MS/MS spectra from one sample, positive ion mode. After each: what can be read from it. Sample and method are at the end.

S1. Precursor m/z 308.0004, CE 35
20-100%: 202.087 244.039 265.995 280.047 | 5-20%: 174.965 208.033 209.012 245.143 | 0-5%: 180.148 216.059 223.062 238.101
Reads as inorganic or metal-containing ion. This scan alone may not settle the call. RT 1.2 min.

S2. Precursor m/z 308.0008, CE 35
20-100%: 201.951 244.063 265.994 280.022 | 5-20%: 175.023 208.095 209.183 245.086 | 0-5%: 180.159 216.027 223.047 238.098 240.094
Reads as inorganic or metal-containing ion. This scan alone may not settle the call. RT 1.1 min.

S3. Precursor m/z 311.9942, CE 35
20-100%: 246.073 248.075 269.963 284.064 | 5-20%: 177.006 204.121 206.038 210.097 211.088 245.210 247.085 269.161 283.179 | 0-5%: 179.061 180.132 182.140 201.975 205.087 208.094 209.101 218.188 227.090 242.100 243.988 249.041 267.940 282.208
Reads as inorganic or metal-containing ion. This scan alone may not settle the call. RT 1.2 min.

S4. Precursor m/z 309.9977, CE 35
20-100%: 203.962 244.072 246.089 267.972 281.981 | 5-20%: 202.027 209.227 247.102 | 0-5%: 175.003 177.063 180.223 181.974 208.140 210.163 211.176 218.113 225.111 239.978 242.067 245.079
Reads as inorganic or metal-containing ion. This scan alone may not settle the call. RT 1.1 min.

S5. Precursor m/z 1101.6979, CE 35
20-100%: 647.201 [C32H31N4O11+] 665.214 [C31H33N6O11+] 1043.330 1083.603 | 5-20%: 339.197 485.307 486.201 607.341 892.278 970.505 | 0-5%: 372.230 391.292 504.221 535.142 536.208 619.510 632.465 637.341 665.865 730.486 745.393 833.429 834.391 859.382 875.508 891.297 988.480 1073.347
Ion C60H93N8O11+, likely [M+H]+ of C60H92N8O11; structure open. This scan alone may not settle the call. RT 1.2 min.
Chance of each structure for C60H92N8O11 [M+H]+: Aureobasidin A, CCC(C)C1NC(=O)C2CCCN2C(=O)C(Cc2ccccc2)N(C)C(=O)C(Cc2ccccc2)NC(=O)C(C(C)C)N(C)C(=O)C(C(C)CC)OC(=O)C(C(C)(C)O)N(C)C(=O)C(CC(C)C)NC(=O)C(C(C)C)N(C)C1=O: 30%; CCC(C)C1OC(=O)C(C(C)(C)O)N(C)C(=O)C(CC(C)C)NC(=O)C(C(C)C)N(C)C(=O)C(CC(C)C)NC(=O)C2CCCN2C(=O)C(Cc2ccccc2)N(C)C(=O)C(Cc2ccccc2)NC(=O)C(C(C)C)N(C)C1=O: 3%; other: 67%

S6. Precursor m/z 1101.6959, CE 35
20-100%: 647.262 665.241 [C33H37N4O11+] 1083.589 | 5-20%: 339.138 485.260 486.254 514.144 607.395 891.474 892.440 1043.497 | 0-5%: 357.109 391.274 504.449 518.108 535.767 536.403 619.419 632.370 637.542 745.573 834.256 859.364 875.118 970.525 988.452 1042.831 1073.394
Tentatively Aureobasidin A, CCC(C)C1NC(=O)C2CCCN2C(=O)C(Cc2ccccc2)N(C)C(=O)C(Cc2ccccc2)NC(=O)C(C(C)C)N(C)C(=O)C(C(C)CC)OC(=O)C(C(C)(C)O)N(C)C(=O)C(CC(C)C)NC(=O)C(C(C)C)N(C)C1=O or a related isomer (C60H92N8O11, [M+H]+). This scan alone may not settle the call. RT 1.2 min.
Chance of each structure for C60H92N8O11 [M+H]+: Aureobasidin A, CCC(C)C1NC(=O)C2CCCN2C(=O)C(Cc2ccccc2)N(C)C(=O)C(Cc2ccccc2)NC(=O)C(C(C)C)N(C)C(=O)C(C(C)CC)OC(=O)C(C(C)(C)O)N(C)C(=O)C(CC(C)C)NC(=O)C(C(C)C)N(C)C1=O: 52%; CCC(C)C1OC(=O)C(C(C)(C)O)N(C)C(=O)C(CC(C)C)NC(=O)C(C(C)C)N(C)C(=O)C(CC(C)C)NC(=O)C2CCCN2C(=O)C(Cc2ccccc2)N(C)C(=O)C(Cc2ccccc2)NC(=O)C(C(C)C)N(C)C1=O: 9%; CCC(C)C1NC(=O)C2CCCN2C(=O)C(Cc2ccccc2)N(C)C(=O)C(Cc2ccccc2)NC(=O)C(C(C)C)N(C)C(=O)C(C(C)CC)OC(=O)C(C(O)CC)N(C)C(=O)C(CC(C)C)NC(=O)C(C(C)C)N(C)C1=O: 4%; CCC(C)C1N=C(O)C2CCCN2C(=O)C(C(O)c2ccccc2)N(C)C(=O)C(Cc2ccccc2)N=C(O)C(C(C)C)N(C)C(=O)C(C(C)CC)OC(=O)C(C(C)C)N(C)C(=O)C(CC(C)C)N=C(O)C(C(C)C)N(C)C1=O: 4%; CCC(C)C1NC(=O)C2CCCN2C(=O)C(Cc2ccccc2)N(C)C(=O)C(Cc2ccccc2)NC(=O)C(C(C)C)N(C)C(=O)C(C(C)CC)OC(=O)C(C(C)CO)N(C)C(=O)C(CC(C)C)NC(=O)C(C(C)C)N(C)C1=O: 3%; other: 28%

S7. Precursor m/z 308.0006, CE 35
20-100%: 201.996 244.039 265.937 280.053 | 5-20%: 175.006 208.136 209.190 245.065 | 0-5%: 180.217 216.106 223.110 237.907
Reads as inorganic or metal-containing ion. This scan alone may not settle the call. RT 1.1 min.

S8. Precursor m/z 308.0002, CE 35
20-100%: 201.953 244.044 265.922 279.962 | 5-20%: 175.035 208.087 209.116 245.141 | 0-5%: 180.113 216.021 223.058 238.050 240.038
Reads as inorganic or metal-containing ion. This scan alone may not settle the call. RT 1.2 min.

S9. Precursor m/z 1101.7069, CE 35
20-100%: 647.299 665.205 1083.534 | 5-20%: 339.208 485.303 486.330 607.267 891.264 892.386 970.466 988.426 1043.509 | 0-5%: 357.157 372.299 391.238 504.452 514.305 536.277 598.311 619.321 632.336 637.306 745.317 [C38H45N6O10+] 833.350 834.229 874.592 1042.894 1073.583
Tentatively Aureobasidin A, CCC(C)C1NC(=O)C2CCCN2C(=O)C(Cc2ccccc2)N(C)C(=O)C(Cc2ccccc2)NC(=O)C(C(C)C)N(C)C(=O)C(C(C)CC)OC(=O)C(C(C)(C)O)N(C)C(=O)C(CC(C)C)NC(=O)C(C(C)C)N(C)C1=O or a related isomer (C60H92N8O11, [M+H]+). This scan alone may not settle the call. RT 1.1 min.
Chance of each structure for C60H92N8O11 [M+H]+: Aureobasidin A, CCC(C)C1NC(=O)C2CCCN2C(=O)C(Cc2ccccc2)N(C)C(=O)C(Cc2ccccc2)NC(=O)C(C(C)C)N(C)C(=O)C(C(C)CC)OC(=O)C(C(C)(C)O)N(C)C(=O)C(CC(C)C)NC(=O)C(C(C)C)N(C)C1=O: 52%; CCC(C)C1OC(=O)C(C(C)(C)O)N(C)C(=O)C(CC(C)C)NC(=O)C(C(C)C)N(C)C(=O)C(CC(C)C)NC(=O)C2CCCN2C(=O)C(Cc2ccccc2)N(C)C(=O)C(Cc2ccccc2)NC(=O)C(C(C)C)N(C)C1=O: 9%; CCC(C)C1NC(=O)C2CCCN2C(=O)C(Cc2ccccc2)N(C)C(=O)C(Cc2ccccc2)NC(=O)C(C(C)C)N(C)C(=O)C(C(C)CC)OC(=O)C(C(O)CC)N(C)C(=O)C(CC(C)C)NC(=O)C(C(C)C)N(C)C1=O: 4%; CCC(C)C1N=C(O)C2CCCN2C(=O)C(C(O)c2ccccc2)N(C)C(=O)C(Cc2ccccc2)N=C(O)C(C(C)C)N(C)C(=O)C(C(C)CC)OC(=O)C(C(C)C)N(C)C(=O)C(CC(C)C)N=C(O)C(C(C)C)N(C)C1=O: 4%; CCC(C)C1NC(=O)C2CCCN2C(=O)C(Cc2ccccc2)N(C)C(=O)C(Cc2ccccc2)NC(=O)C(C(C)C)N(C)C(=O)C(C(C)CC)OC(=O)C(C(C)CO)N(C)C(=O)C(CC(C)C)NC(=O)C(C(C)C)N(C)C1=O: 3%; other: 28%

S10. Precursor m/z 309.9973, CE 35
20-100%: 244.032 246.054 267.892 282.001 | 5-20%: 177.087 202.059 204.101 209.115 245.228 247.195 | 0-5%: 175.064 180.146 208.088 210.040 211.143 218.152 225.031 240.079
Reads as inorganic or metal-containing ion. This scan alone may not settle the call. RT 1.1 min.

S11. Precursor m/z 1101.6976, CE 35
20-100%: 485.271 647.374 665.279 [C34H41N4O10+] 1043.409 1083.627 | 5-20%: 607.344 892.368 970.364 | 0-5%: 339.279 [C23H35N2+] 372.181 391.302 486.376 504.309 514.276 536.305 579.217 598.125 632.344 712.440 730.203 745.281 833.227 834.302 859.312 875.469 891.314 988.481 1073.197
Tentatively Aureobasidin A, CCC(C)C1NC(=O)C2CCCN2C(=O)C(Cc2ccccc2)N(C)C(=O)C(Cc2ccccc2)NC(=O)C(C(C)C)N(C)C(=O)C(C(C)CC)OC(=O)C(C(C)(C)O)N(C)C(=O)C(CC(C)C)NC(=O)C(C(C)C)N(C)C1=O or a related isomer (C60H92N8O11, [M+H]+). RT 1.1 min.
Chance of each structure for C60H92N8O11 [M+H]+: Aureobasidin A, CCC(C)C1NC(=O)C2CCCN2C(=O)C(Cc2ccccc2)N(C)C(=O)C(Cc2ccccc2)NC(=O)C(C(C)C)N(C)C(=O)C(C(C)CC)OC(=O)C(C(C)(C)O)N(C)C(=O)C(CC(C)C)NC(=O)C(C(C)C)N(C)C1=O: 56%; other: 44%

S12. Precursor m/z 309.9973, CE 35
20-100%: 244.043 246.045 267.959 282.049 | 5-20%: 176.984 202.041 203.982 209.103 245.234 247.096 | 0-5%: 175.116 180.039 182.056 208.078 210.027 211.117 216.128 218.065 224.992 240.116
Reads as inorganic or metal-containing ion. This scan alone may not settle the call. RT 1.2 min.

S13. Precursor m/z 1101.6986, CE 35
20-100%: 647.326 665.199 [C29H29N8O11+] 1083.620 | 5-20%: 339.179 485.287 486.267 607.336 891.361 892.442 1043.337 | 0-5%: 372.192 391.257 504.332 514.250 536.283 598.329 619.337 632.337 730.366 745.249 833.715 834.494 859.393 874.443 875.614 970.355 988.564 1073.392
Ion C60H93N8O11+, likely [M+H]+ of C60H92N8O11; structure open. This scan alone may not settle the call. RT 1.2 min.
Chance of each structure for C60H92N8O11 [M+H]+: Aureobasidin A, CCC(C)C1NC(=O)C2CCCN2C(=O)C(Cc2ccccc2)N(C)C(=O)C(Cc2ccccc2)NC(=O)C(C(C)C)N(C)C(=O)C(C(C)CC)OC(=O)C(C(C)(C)O)N(C)C(=O)C(CC(C)C)NC(=O)C(C(C)C)N(C)C1=O: 30%; CCC(C)C1OC(=O)C(C(C)(C)O)N(C)C(=O)C(CC(C)C)NC(=O)C(C(C)C)N(C)C(=O)C(CC(C)C)NC(=O)C2CCCN2C(=O)C(Cc2ccccc2)N(C)C(=O)C(Cc2ccccc2)NC(=O)C(C(C)C)N(C)C1=O: 3%; other: 67%

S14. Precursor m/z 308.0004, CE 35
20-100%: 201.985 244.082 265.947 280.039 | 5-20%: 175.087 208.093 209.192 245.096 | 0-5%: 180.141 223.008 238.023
Reads as inorganic or metal-containing ion. This scan alone may not settle the call. RT 1.2 min.

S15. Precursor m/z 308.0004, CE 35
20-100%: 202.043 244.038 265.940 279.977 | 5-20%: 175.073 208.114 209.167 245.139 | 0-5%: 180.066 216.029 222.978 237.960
Reads as inorganic or metal-containing ion. This scan alone may not settle the call. RT 1.2 min.

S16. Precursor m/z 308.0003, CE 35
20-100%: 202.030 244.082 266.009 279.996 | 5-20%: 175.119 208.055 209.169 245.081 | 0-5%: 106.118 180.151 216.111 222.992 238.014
Reads as inorganic or metal-containing ion. This scan alone may not settle the call. RT 1.1 min.

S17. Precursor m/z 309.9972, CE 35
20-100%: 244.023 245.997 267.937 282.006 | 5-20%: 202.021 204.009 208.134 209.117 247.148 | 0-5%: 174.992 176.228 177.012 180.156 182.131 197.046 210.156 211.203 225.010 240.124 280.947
Reads as inorganic or metal-containing ion. This scan alone may not settle the call. RT 1.2 min.

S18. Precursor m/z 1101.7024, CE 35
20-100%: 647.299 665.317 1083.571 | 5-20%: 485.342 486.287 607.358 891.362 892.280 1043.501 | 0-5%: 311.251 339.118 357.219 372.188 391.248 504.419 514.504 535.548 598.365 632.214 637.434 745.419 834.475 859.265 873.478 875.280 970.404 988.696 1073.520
Tentatively Aureobasidin A, CCC(C)C1NC(=O)C2CCCN2C(=O)C(Cc2ccccc2)N(C)C(=O)C(Cc2ccccc2)NC(=O)C(C(C)C)N(C)C(=O)C(C(C)CC)OC(=O)C(C(C)(C)O)N(C)C(=O)C(CC(C)C)NC(=O)C(C(C)C)N(C)C1=O or a related isomer (C60H92N8O11, [M+H]+). This scan alone may not settle the call. RT 1.1 min.
Chance of each structure for C60H92N8O11 [M+H]+: Aureobasidin A, CCC(C)C1NC(=O)C2CCCN2C(=O)C(Cc2ccccc2)N(C)C(=O)C(Cc2ccccc2)NC(=O)C(C(C)C)N(C)C(=O)C(C(C)CC)OC(=O)C(C(C)(C)O)N(C)C(=O)C(CC(C)C)NC(=O)C(C(C)C)N(C)C1=O: 52%; CCC(C)C1OC(=O)C(C(C)(C)O)N(C)C(=O)C(CC(C)C)NC(=O)C(C(C)C)N(C)C(=O)C(CC(C)C)NC(=O)C2CCCN2C(=O)C(Cc2ccccc2)N(C)C(=O)C(Cc2ccccc2)NC(=O)C(C(C)C)N(C)C1=O: 9%; CCC(C)C1NC(=O)C2CCCN2C(=O)C(Cc2ccccc2)N(C)C(=O)C(Cc2ccccc2)NC(=O)C(C(C)C)N(C)C(=O)C(C(C)CC)OC(=O)C(C(O)CC)N(C)C(=O)C(CC(C)C)NC(=O)C(C(C)C)N(C)C1=O: 4%; CCC(C)C1N=C(O)C2CCCN2C(=O)C(C(O)c2ccccc2)N(C)C(=O)C(Cc2ccccc2)N=C(O)C(C(C)C)N(C)C(=O)C(C(C)CC)OC(=O)C(C(C)C)N(C)C(=O)C(CC(C)C)N=C(O)C(C(C)C)N(C)C1=O: 4%; CCC(C)C1NC(=O)C2CCCN2C(=O)C(Cc2ccccc2)N(C)C(=O)C(Cc2ccccc2)NC(=O)C(C(C)C)N(C)C(=O)C(C(C)CC)OC(=O)C(C(C)CO)N(C)C(=O)C(CC(C)C)NC(=O)C(C(C)C)N(C)C1=O: 3%; other: 28%

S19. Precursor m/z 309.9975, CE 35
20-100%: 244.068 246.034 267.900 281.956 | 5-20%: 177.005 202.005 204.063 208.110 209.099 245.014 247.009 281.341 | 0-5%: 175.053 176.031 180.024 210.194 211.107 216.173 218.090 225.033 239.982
Reads as inorganic or metal-containing ion. RT 1.1 min.

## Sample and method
Source given for the study: Brassica oleracea var. capitata
Acquired on: LTQ-FT (Thermo Fisher Scientific)
Sample: tissue: leaf; cultivar: Satsuki Jouou; organism: Brassica oleracea var. capitata
Data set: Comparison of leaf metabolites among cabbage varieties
